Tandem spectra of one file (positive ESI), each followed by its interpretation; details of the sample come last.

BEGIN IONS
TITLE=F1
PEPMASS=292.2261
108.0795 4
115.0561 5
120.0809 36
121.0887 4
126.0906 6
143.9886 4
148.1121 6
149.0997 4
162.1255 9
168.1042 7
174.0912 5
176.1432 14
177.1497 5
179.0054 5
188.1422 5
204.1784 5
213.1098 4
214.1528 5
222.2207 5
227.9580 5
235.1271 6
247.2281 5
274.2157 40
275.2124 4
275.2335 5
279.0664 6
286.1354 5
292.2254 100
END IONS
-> C18H30NO2+; most likely C18H29NO2 as [M+H]+. No structure assigned. tR 2.8 min.
Peak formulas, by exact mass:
108.0795 C7H10N+
120.0809 C8H10N+
121.0887 C8H11N+•
126.0906 C7H12NO+
148.1121 C10H14N+
176.1432 C12H18N+
177.1497 C12H19N+•
188.1422 C13H18N+
222.2207 C15H28N+
247.2281 C17H29N+•
274.2157 C18H28NO+
292.2254 C18H30NO2+ precursor

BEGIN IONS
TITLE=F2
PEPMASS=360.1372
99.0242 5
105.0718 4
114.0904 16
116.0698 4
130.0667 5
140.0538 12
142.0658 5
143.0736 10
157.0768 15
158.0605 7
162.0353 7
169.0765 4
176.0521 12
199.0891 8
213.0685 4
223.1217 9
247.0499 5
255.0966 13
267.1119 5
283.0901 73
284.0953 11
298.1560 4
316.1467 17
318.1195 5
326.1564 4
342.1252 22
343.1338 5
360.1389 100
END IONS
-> C18H22N3O3S+; most likely C18H21N3O3S as [M+H]+. No structure assigned. tR 2.8 min.
Peak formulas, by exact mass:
114.0904 C6H12NO+
116.0698 C5H10NO2+
158.0605 C10H8NO+
169.0765 C11H9N2+
176.0521 C10H10NS+
199.0891 C9H15N2OS+
223.1217 C15H15N2+
267.1119 C16H15N2O2+
283.0901 C16H15N2OS+
316.1467 C17H22N3OS+
342.1252 C18H20N3O2S+
360.1389 C18H22N3O3S+ precursor

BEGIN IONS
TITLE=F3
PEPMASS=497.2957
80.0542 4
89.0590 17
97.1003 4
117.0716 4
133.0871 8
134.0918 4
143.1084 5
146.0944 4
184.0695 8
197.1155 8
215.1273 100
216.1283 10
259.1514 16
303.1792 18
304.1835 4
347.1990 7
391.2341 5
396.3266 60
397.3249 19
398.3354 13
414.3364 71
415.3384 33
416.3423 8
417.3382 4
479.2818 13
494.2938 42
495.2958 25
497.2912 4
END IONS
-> Best ion formula, uncertain: C23H45O11+. This scan alone may not settle the call. Some main peaks are unassigned, so the spectrum may be mixed. tR 2.7 min.

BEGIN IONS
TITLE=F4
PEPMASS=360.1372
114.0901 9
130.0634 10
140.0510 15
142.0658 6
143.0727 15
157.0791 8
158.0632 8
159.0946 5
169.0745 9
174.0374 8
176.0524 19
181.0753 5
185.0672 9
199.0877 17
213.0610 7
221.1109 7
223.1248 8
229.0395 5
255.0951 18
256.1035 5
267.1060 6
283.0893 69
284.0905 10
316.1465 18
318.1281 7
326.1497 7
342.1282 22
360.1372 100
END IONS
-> C18H22N3O3S+; most likely C18H21N3O3S as [M+H]+. No structure assigned. tR 2.8 min.
Peak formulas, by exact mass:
114.0901 C6H12NO+
143.0727 C10H9N+•
157.0791 C7H13N2S+
158.0632 C7H12NOS+
159.0946 C7H15N2S+
169.0745 C11H9N2+
174.0374 C10H8NS+
176.0524 C10H10NS+
181.0753 C12H9N2+
221.1109 C12H17N2S+
223.1248 C12H19N2S+
255.0951 C15H15N2S+
283.0893 C16H15N2OS+
316.1465 C17H22N3OS+
326.1497 C18H20N3O3+
360.1372 C18H22N3O3S+ precursor

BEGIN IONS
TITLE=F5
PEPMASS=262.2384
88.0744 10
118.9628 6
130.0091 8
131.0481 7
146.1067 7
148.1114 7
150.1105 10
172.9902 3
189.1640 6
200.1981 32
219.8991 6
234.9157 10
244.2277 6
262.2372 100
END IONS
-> Best ion formula, uncertain: C14H32NO3+. This scan alone may not settle the call. tR 2.5 min.

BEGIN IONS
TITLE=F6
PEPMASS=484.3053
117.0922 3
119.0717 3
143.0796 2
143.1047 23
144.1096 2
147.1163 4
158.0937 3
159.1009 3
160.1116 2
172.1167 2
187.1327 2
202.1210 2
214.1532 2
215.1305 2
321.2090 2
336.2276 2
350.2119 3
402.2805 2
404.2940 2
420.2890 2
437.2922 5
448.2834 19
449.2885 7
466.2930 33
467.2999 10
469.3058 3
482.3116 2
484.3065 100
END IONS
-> Best ion formula, uncertain: C29H42NO5+. tR 2.9 min.
Peak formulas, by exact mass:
147.1163 C11H15+
159.1009 C8H15O3+
160.1116 C11H14N+
187.1327 C10H19O3+
202.1210 C13H16NO+
350.2119 C23H28NO2+
404.2940 C28H38NO+
420.2890 C28H38NO2+
437.2922 C28H39NO3+•
448.2834 C29H38NO3+
466.2930 C29H40NO4+
467.2999 C29H41NO4+•
484.3065 C29H42NO5+ precursor

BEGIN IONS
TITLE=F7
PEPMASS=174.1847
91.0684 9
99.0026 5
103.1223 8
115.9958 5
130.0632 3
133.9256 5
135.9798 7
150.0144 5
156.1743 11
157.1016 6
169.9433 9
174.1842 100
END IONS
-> C10H24NO+; most likely C10H23NO as [M+H]+. No structure assigned. tR 2.4 min.

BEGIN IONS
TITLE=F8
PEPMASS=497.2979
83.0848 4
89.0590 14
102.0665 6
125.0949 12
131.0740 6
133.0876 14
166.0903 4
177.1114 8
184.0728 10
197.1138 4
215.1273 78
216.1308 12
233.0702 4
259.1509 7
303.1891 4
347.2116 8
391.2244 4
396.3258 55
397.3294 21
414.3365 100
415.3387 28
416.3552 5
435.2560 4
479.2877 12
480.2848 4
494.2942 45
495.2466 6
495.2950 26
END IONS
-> Best ion formula, uncertain: C23H45O11+. This scan alone may not settle the call. Some main peaks are unassigned, so the spectrum may be mixed. tR 2.6 min.

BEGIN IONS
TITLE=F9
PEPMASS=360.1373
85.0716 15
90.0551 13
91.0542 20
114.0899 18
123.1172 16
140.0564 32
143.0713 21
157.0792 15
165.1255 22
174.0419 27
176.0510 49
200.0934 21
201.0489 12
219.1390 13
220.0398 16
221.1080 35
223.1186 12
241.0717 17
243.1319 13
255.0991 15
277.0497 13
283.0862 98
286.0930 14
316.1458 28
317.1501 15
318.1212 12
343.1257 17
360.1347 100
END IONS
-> Composition C18H22N3O3S+; not identified further. This scan alone may not settle the call. tR 2.8 min.

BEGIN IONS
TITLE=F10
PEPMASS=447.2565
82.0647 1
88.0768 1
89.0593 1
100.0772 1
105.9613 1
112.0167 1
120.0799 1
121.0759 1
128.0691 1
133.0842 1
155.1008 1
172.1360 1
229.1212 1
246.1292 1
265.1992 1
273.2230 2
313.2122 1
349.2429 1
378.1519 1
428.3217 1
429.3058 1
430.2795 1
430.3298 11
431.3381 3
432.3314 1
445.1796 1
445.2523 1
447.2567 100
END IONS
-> By mass alone: 120.0799 C8H10N+, 89.0593 C4H9O2+, 82.0647 C5H8N+. tR 2.8 min.

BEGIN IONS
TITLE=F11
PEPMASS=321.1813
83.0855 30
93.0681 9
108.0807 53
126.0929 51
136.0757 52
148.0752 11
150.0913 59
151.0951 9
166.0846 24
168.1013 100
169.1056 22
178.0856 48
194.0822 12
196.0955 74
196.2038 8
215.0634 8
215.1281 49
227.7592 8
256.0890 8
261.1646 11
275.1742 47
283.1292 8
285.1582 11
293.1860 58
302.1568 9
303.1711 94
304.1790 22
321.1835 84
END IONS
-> Precursor loses H2O to 303.1711, CO to 293.1860, 2 H2O to 285.1582, CH2O2 to 275.1742. Ranked ion formulas (unconfirmed): C17H25N2O4+ (score 0.87, explains 82%). If right, neutral C17H24N2O4, [M+H]+. If C17H25N2O4+: main product ions: 303.1711 C17H23N2O3+, 293.1860 C16H25N2O3+, 285.1582 C17H21N2O2+, 275.1742 C16H23N2O2+, 215.1281 C11H19O4+, 196.0955 C10H14NO3+, 178.0856 C10H12NO2+, 168.1013 C9H14NO2+, 166.0846 C9H12NO2+, 150.0913 C9H12NO+, 148.0752 C9H10NO+, 136.0757 C8H10NO+, 108.0807 C7H10N+, 83.0855 C6H11+. tR 2.5 min.

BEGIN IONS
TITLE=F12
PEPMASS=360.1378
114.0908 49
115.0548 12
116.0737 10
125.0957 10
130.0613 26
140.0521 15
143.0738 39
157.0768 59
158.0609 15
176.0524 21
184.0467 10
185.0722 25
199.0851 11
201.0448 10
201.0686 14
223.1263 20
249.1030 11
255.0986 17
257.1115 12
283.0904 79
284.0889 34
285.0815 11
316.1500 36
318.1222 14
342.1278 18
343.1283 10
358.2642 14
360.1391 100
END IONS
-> Best ion formula, uncertain: C18H22N3O3S+. tR 2.7 min.
Peak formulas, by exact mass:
114.0908 C6H12NO+
115.0548 C9H7+
125.0957 C8H13O+
130.0613 C4H8N3O2+
140.0521 C7H10NS+
176.0524 C10H10NS+
199.0851 C12H11N2O+
201.0448 C8H11NO3S+•
223.1263 C12H19N2S+
249.1030 C16H13N2O+
255.0986 C14H13N3O2+•
257.1115 C15H17N2S+
283.0904 C16H15N2OS+
285.0815 C16H15NO2S+•
342.1278 C18H20N3O2S+
360.1391 C18H22N3O3S+ precursor

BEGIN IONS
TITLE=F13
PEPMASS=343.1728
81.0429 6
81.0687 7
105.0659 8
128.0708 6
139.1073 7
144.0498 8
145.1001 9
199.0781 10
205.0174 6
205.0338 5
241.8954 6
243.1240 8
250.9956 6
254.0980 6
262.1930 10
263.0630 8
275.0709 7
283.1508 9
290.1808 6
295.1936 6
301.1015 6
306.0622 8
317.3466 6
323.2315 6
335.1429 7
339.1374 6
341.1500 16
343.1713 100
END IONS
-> Precursor loses C2H4O2 to 283.1508. By mass alone: 145.1001 C11H13+, 128.0708 C6H10NO2+. tR 2.5 min.

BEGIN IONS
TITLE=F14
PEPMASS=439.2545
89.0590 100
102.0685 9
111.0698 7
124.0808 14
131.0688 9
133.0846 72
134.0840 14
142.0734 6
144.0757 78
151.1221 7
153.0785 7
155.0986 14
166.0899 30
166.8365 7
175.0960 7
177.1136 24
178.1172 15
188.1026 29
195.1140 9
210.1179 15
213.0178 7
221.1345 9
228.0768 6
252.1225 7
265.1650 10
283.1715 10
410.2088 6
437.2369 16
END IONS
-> By mass alone: 151.1221 C9H15N2+, 144.0757 C5H10N3O2+, 89.0590 C4H9O2+. tR 2.4 min.

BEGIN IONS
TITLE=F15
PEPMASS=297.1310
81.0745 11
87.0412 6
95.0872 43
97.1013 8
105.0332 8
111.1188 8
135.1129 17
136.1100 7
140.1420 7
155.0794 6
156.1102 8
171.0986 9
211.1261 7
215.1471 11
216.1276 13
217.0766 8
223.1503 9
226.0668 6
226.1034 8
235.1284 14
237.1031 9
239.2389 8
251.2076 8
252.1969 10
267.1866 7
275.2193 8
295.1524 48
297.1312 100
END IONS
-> By mass alone: 97.1013 C7H13+. tR 2.9 min.

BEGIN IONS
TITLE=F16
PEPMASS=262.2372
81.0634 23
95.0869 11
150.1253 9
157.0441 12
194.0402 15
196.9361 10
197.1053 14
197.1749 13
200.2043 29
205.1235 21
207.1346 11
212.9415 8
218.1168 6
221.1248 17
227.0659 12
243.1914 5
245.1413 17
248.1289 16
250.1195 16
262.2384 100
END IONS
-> Best ion formula, uncertain: C14H32NO3+. This scan alone may not settle the call. tR 2.5 min.

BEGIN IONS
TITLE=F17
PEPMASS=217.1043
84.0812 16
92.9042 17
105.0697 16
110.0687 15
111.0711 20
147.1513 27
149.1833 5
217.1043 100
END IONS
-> By mass alone: 105.0697 C8H9+. tR 2.5 min.

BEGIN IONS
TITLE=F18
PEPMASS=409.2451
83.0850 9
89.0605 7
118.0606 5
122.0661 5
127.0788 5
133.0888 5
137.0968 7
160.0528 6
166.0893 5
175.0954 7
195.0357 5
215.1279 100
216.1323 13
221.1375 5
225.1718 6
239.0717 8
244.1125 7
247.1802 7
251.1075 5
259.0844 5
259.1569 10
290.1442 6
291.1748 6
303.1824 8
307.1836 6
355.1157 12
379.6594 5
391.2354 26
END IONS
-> Precursor loses H2O to 391.2354. By mass alone: 83.0850 C6H11+. tR 2.6 min.

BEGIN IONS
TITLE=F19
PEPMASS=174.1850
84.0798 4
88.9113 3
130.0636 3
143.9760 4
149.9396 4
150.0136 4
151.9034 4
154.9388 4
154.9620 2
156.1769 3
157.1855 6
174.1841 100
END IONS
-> C10H24NO+; most likely C10H23NO as [M+H]+. No structure assigned. tR 2.4 min.

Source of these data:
Source: Homo sapiens
Acquired on: maXis
Run details: method: maXis QTOF LC-MS
Study: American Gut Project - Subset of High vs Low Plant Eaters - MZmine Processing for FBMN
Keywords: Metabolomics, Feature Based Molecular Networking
